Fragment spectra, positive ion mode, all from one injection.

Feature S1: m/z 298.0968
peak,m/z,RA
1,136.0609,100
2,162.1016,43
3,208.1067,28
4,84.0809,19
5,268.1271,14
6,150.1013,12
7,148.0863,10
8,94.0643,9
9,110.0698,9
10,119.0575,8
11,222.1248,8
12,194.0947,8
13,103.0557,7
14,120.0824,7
Likely 5'-methylthioadenosine, CSCC1OC(n2cnc3c(N)ncnc32)C(O)C1O or a close isomer (C11H15N5O3S, [M+H]+). A better scan would help confirm this. RT 143 s.
Ranked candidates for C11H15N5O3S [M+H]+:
5'-methylthioadenosine, CSCC1OC(n2cnc3c(N)ncnc32)C(O)C1O, p=0.43
other, p=0.57
Assigned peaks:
84.0809: C5H10N+
94.0643: C6H8N+
103.0557: C8H7+ (C3H9N5O3S lost)
110.0698: C5H8N3+ (C6H8N2O3S lost)
120.0824: C8H10N+ (C3H6N4O3S lost)
136.0609: C5H6N5+ (C6H10O3S lost)
148.0863: C8H10N3+ (C3H6N2O3S lost)
150.1013: C8H12N3+ (C3H4N2O3S lost)
162.1016: C9H12N3+ (C2H4N2O3S lost)
208.1067: C10H14N3O2+ (CH2N2OS lost)
222.1248: C11H16N3O2+ (N2OS lost)

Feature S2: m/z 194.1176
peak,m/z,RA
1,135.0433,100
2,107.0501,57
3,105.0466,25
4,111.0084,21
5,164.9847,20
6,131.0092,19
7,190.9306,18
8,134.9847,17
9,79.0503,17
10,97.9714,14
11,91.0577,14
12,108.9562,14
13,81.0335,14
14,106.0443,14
The ion is C11H16NO2+. Some main peaks are unassigned, so the spectrum may be mixed. RT 135 s.

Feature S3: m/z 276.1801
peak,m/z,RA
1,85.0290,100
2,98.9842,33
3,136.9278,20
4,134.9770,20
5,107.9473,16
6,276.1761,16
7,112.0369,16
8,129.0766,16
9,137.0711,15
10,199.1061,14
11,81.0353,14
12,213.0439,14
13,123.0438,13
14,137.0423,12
Ion formula probably C13H26NO5+. A better scan would help confirm this. Some main peaks are unassigned, so the spectrum may be mixed. RT 68 s.

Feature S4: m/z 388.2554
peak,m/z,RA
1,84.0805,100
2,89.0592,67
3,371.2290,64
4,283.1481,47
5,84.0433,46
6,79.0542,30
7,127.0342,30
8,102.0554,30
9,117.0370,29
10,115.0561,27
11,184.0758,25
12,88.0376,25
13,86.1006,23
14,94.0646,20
Ion formula probably C16H38NO9+. A better scan would help confirm this. RT 145 s.
Assigned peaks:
79.0542: C6H7+
89.0592: C4H9O2+
115.0561: C9H7+
371.2290: C16H35O9+ (NH3 lost)

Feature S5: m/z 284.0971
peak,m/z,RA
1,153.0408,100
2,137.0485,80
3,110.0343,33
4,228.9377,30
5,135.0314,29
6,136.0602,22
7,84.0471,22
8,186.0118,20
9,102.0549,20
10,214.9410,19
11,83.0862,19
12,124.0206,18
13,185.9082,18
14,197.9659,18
Likely Guanosine, Nc1nc2c(ncn2C2OC(CO)C(O)C2O)c(=O)[nH]1 or a close isomer (C10H13N5O5, [M+H]+). A better scan would help confirm this. RT 46 s.
Ranked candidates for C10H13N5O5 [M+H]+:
Guanosine, Nc1nc2c(ncn2C2OC(CO)C(O)C2O)c(=O)[nH]1, p=0.31
other, p=0.69
Assigned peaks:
83.0862: C6H11+
102.0549: C4H8NO2+ (C6H6N4O3 lost)
110.0343: C4H4N3O+ (C6H10N2O4 lost)
135.0314: C5H3N4O+ (C5H11NO4 lost)
153.0408: C5H5N4O2+ (C5H9NO3 lost)

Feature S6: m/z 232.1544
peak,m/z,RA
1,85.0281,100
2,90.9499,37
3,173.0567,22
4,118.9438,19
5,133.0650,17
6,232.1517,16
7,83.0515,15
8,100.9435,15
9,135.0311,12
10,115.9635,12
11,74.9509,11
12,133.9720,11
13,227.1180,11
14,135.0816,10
Ion formula probably C11H22NO4+. Some main peaks are unassigned, so the spectrum may be mixed. RT 71 s.

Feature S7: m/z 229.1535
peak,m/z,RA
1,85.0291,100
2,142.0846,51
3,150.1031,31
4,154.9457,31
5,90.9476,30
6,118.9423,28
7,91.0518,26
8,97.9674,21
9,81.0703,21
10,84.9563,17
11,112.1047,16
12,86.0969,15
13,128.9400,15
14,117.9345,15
By mass alone: 86.0969 C5H12N+, 85.0291 C4H5O2+. Commonly read as 86.0969 (leucine or isoleucine immonium), though other structures fit. RT 79 s.

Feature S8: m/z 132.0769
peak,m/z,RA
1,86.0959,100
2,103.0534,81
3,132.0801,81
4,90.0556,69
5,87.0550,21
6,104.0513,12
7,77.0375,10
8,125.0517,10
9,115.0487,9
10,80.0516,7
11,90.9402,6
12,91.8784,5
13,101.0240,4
Losses from the precursor: CH3NO to 87.0550. By mass alone: 115.0487 C4H7N2O2+, 90.0556 C3H8NO2+, 87.0550 C3H7N2O+. RT 52 s.

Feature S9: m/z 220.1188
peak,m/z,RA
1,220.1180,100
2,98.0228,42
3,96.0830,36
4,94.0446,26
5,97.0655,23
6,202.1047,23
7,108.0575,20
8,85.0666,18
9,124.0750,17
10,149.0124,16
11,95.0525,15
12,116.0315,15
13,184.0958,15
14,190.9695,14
Tentatively pantothenic acid, CC(C)(CO)C(O)C(=O)NCCC(=O)O (C9H17NO5, [M+H]+). RT 117 s.

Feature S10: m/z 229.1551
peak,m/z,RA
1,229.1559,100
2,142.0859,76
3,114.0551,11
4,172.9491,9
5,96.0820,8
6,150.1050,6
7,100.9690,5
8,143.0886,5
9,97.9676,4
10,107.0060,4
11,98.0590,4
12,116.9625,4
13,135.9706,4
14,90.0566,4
Tentatively Tmap, CC(C(=O)N1CCCC1C(=O)[O-])[N+](C)(C)C (C11H21N2O3, [M]+). A better scan would help confirm this. RT 57 s.
Ranked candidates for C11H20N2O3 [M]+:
Tmap, CC(C(=O)N1CCCC1C(=O)[O-])[N+](C)(C)C, p=0.63
other, p=0.37
Assigned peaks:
90.0566: C3H8NO2+ (C8H13NO lost)
96.0820: C6H10N+ (C5H11NO3 lost)
98.0590: C5H8NO+ (C6H13NO2 lost)
114.0551: C5H8NO2+ (C6H13NO lost)
142.0859: C7H12NO2+ (C4H9NO lost)
229.1559: precursor

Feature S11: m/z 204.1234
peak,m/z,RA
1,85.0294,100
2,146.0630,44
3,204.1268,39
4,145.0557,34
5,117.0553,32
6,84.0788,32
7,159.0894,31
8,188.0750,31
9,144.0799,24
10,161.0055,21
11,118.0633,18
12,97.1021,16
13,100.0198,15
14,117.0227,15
Ion formula probably C9H18NO4+. RT 52 s.

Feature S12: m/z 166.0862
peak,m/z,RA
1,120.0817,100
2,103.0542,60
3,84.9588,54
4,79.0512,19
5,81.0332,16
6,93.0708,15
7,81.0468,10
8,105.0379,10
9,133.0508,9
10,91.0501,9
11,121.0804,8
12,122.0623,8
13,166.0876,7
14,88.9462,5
[M+H]+ of C9H11NO2, probably Phenylalanine, NC(Cc1ccccc1)C(=O)O. RT 103 s.
Ranked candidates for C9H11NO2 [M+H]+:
Phenylalanine, NC(Cc1ccccc1)C(=O)O, p=0.79
other, p=0.21
Assigned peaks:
81.0332: C5H5O+ (C4H7NO lost)
93.0708: C7H9+ (C2H3NO2 lost)
103.0542: C8H7+ (CH5NO2 lost)
120.0817: C8H10N+ phenylalanine immonium
166.0876: precursor

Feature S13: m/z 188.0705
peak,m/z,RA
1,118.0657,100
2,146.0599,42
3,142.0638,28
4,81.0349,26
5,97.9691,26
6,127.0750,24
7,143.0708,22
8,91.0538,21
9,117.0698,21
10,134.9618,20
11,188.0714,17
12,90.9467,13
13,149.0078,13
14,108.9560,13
The ion is C11H10NO2+. RT 93 s.

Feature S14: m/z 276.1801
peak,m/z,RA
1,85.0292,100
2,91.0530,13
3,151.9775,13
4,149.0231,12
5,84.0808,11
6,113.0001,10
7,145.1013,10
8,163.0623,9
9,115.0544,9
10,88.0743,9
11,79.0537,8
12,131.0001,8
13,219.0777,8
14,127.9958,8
Tentatively the lipid CAR 6:0;O (C13H25NO5, [M+H]+). A better scan would help confirm this. RT 104 s.
Assigned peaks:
79.0537: C6H7+ (C7H19NO5 lost)
84.0808: C5H10N+ (C8H16O5 lost)
85.0292: C4H5O2+ (C9H21NO3 lost)
88.0743: C4H10NO+ (C9H16O4 lost)
91.0530: C7H7+ (C6H19NO5 lost)
115.0544: C9H7+ (C4H19NO5 lost)
145.1013: C11H13+ (C2H13NO5 lost)

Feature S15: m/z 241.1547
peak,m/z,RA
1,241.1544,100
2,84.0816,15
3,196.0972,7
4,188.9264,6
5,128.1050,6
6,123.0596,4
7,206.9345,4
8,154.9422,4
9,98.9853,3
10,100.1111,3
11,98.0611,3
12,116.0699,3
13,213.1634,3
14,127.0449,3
Ion formula probably C12H21N2O3+. A better scan would help confirm this. RT 58 s.

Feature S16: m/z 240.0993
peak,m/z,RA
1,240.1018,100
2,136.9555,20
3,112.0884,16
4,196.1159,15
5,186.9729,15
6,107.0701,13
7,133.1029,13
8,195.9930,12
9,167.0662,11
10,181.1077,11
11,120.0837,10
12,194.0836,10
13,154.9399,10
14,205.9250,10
Ion formula probably C15H14NO2+. A better scan would help confirm this. RT 83 s.

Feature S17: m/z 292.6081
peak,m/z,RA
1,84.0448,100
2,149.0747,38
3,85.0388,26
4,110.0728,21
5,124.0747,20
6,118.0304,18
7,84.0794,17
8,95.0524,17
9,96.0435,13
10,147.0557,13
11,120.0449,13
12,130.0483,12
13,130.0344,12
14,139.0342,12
By mass alone: 85.0388 C3H5N2O+, 84.0794 C5H10N+. Commonly read as 84.0794 (lysine or pipecolate immonium), though other structures fit. RT 141 s.

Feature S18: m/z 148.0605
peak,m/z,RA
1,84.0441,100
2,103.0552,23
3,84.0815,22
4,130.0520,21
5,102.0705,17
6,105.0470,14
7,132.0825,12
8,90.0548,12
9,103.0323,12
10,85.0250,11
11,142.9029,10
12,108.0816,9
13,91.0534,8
[M+H]+ of C5H9NO4, probably glutamic acid, NC(CCC(=O)O)C(=O)O. RT 50 s.

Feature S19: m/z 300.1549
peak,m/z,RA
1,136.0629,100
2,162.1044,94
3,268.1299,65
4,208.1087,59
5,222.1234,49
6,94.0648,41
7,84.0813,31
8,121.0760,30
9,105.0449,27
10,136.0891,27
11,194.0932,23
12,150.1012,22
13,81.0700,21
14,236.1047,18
Ranked ion formulas (unconfirmed): C13H22N3O5+ (100% of fragment height). The first would be C13H21N3O5 as [M+H]+. If C13H22N3O5+: fragments: 268.1299 C12H18N3O4+, 236.1047 C11H14N3O3+, 222.1234 C11H16N3O2+, 208.1087 C10H14N3O2+, 194.0932 C9H12N3O2+, 150.1012 C8H12N3+, 121.0760 C7H9N2+, 105.0449 C6H5N2+, 94.0648 C6H8N+, 84.0813 C5H10N+, 81.0700 C6H9+. Losses from the precursor: CH4O to 268.1299. RT 144 s.

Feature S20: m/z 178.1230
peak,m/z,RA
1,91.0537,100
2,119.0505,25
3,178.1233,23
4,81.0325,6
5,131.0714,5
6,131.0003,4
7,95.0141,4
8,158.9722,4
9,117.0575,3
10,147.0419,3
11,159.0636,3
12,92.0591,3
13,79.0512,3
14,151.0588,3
The ion is C11H16NO+. A better scan would help confirm this. RT 138 s.
Assigned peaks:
81.0325: C5H5O+ (C6H11N lost)
91.0537: C7H7+ (C4H9NO lost)
119.0505: C8H7O+ (C3H9N lost)
178.1233: precursor

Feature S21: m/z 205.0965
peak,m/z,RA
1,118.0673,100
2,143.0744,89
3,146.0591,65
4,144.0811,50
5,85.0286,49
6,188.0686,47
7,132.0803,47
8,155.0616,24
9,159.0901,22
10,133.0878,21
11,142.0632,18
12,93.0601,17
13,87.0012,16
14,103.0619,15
Tentatively Tryptophan, NC(Cc1c[nH]c2ccccc12)C(=O)O (C11H12N2O2, [M+H]+). Likely class: Indoles and derivatives. RT 56 s.
Ranked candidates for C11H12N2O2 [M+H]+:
Tryptophan, NC(Cc1c[nH]c2ccccc12)C(=O)O, p=0.67
other, p=0.33
Assigned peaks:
85.0286: C4H5O2+ (C7H8N2 lost)
132.0803: C9H10N+ (C2H3NO2 lost)
144.0811: C10H10N+ (CH3NO2 lost)
146.0591: C9H8NO+ (C2H5NO lost)
155.0616: C10H7N2+ (CH6O2 lost)
159.0901: C10H11N2+ (CH2O2 lost)

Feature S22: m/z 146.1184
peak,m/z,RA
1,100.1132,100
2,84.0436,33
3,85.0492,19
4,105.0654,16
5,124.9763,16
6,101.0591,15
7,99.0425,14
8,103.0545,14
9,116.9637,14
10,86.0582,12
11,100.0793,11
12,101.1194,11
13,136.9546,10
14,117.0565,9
Ion formula probably C7H16NO2+. RT 76 s.
Assigned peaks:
84.0436: C4H6NO+ (C3H10O lost)
100.1132: C6H14N+ (CH2O2 lost)
101.0591: C5H9O2+ (C2H7N lost)

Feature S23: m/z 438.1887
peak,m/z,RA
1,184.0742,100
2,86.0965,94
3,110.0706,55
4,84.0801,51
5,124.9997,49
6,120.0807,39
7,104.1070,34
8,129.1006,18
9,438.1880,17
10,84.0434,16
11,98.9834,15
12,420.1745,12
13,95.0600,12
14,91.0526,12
Tentatively the lipid LPC 10:3;O2 (C18H32NO9P, [M+H]+). RT 143 s.
Assigned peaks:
84.0434: C4H6NO+
84.0801: C5H10N+
86.0965: C5H12N+
91.0526: C7H7+
98.9834: H4O4P+
104.1070: C5H14NO+
120.0807: C8H10N+
124.9997: C2H6O4P+
420.1745: C18H31NO8P+ (H2O lost)
438.1880: precursor

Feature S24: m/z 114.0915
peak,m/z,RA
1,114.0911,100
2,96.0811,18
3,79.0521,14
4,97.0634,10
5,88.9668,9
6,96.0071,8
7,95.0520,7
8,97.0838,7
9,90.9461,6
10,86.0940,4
The ion is C6H12NO+. A better scan would help confirm this. RT 139 s.

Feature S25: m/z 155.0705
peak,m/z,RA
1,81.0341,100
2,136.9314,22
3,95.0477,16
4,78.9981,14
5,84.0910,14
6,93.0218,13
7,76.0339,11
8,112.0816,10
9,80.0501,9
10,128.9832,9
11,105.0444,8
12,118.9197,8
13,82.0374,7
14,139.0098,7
Likely formula C8H10O3 ([M+H]+, ion C8H11O3+). RT 75 s.
Ranked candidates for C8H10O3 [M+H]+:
Furfuryl propionate, CCC(=O)OCc1ccco1, p=0.36
2-(2H-pyran-2-yloxy)propanal, CC(C=O)OC1C=CC=CO1, p=0.12
methyl 6-oxocyclohex-2-ene-1-carboxylate, COC(=O)C1C=CCCC1=O (in silico), p=0.04
other, p=0.48
Assigned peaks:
81.0341: C5H5O+ (C3H6O2 lost)
95.0477: C6H7O+ (C2H4O2 lost)

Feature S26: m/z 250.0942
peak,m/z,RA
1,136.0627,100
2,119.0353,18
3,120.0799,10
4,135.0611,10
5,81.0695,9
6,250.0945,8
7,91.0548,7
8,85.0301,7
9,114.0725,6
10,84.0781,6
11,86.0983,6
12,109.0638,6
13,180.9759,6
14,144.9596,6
The ion is C10H12N5O3+. RT 62 s.
Ranked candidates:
Adenosine, Nc1ncnc2c1ncn2C1OC(CO)C(O)C1O as [M+H-H2O]+, p=0.30
Nc1ncnc2c1ncn2C1OC(CO)C=C1O as [M+H]+, p=0.09
2-(6-aminopurin-9-yl)-5-methylideneoxolane-3,4-diol, C=C1OC(n2cnc3c(N)ncnc32)C(O)C1O as [M+H]+, p=0.03
other, p=0.58
Assigned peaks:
81.0695: C6H9+ (C4H3N5O3 lost)
85.0301: C4H5O2+ (C6H7N5O lost)
91.0548: C7H7+ (C3H5N5O3 lost)
119.0353: C5H3N4+ (C5H9NO3 lost)
120.0799: C8H10N+ (C2H2N4O3 lost)
136.0627: C5H6N5+ (C5H6O3 lost)
250.0945: precursor

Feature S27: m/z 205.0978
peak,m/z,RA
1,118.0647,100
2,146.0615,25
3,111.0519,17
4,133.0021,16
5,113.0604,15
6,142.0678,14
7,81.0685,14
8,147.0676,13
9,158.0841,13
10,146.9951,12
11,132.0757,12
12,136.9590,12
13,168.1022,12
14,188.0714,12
Likely formula C11H12N2O2 ([M+H]+, ion C11H13N2O2+). RT 125 s.
Ranked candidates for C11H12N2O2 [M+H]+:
Tryptophan, NC(Cc1c[nH]c2ccccc12)C(=O)O, p=0.07
3-amino-3-(1H-indol-2-yl)propanoic acid, NC(CC(=O)O)c1cc2ccccc2[nH]1, p=0.06
other, p=0.87
Assigned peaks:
81.0685: C6H9+ (C5H4N2O2 lost)
113.0604: C6H9O2+ (C5H4N2 lost)
118.0647: C8H8N+ (C3H5NO2 lost)
146.0615: C9H8NO+ (C2H5NO lost)
188.0714: C11H10NO2+ (NH3 lost)

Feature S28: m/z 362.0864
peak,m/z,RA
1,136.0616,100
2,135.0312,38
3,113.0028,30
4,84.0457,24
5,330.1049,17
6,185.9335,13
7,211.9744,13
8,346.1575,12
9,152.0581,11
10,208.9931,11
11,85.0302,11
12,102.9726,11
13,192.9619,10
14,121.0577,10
Ion formula probably C11H17N5O7P+. A better scan would help confirm this. RT 73 s.
Ranked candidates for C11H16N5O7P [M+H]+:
2'-O-methyladenosine 5'-monophosphate, COC1C(O)C(COP(=O)(O)O)OC1n1cnc2c(N)ncnc21, p=0.10
COP(=O)(O)OCC1OC(n2cnc3c(N)ncnc32)C(O)C1O, p=0.10
COC1C(COP(=O)(O)O)OC(n2cnc3c(N)ncnc32)C1O, p=0.06
other, p=0.74
Assigned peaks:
84.0457: C4H6NO+
85.0302: C4H5O2+

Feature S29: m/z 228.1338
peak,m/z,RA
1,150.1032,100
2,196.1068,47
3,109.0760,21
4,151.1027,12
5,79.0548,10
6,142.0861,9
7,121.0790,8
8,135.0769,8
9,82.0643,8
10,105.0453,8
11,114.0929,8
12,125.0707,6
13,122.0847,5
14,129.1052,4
Ion formula probably C10H18N3O3+. A better scan would help confirm this. RT 138 s.
Assigned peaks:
79.0548: C6H7+ (C4H11N3O3 lost)
82.0643: C5H8N+ (C5H10N2O3 lost)
105.0453: C6H5N2+ (C4H13NO3 lost)
109.0760: C6H9N2+ (C4H9NO3 lost)
114.0929: C6H12NO+ (C4H6N2O2 lost)
125.0707: C6H9N2O+ (C4H9NO2 lost)
135.0769: C4H11N2O3+ (C6H7N lost)
142.0861: C7H12NO2+ (C3H6N2O lost)
150.1032: C8H12N3+ (C2H6O3 lost)
196.1068: C9H14N3O2+ (CH4O lost)

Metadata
Source: Mus musculus
Mass spectrometer: maXis
Material: heart tissue
Health: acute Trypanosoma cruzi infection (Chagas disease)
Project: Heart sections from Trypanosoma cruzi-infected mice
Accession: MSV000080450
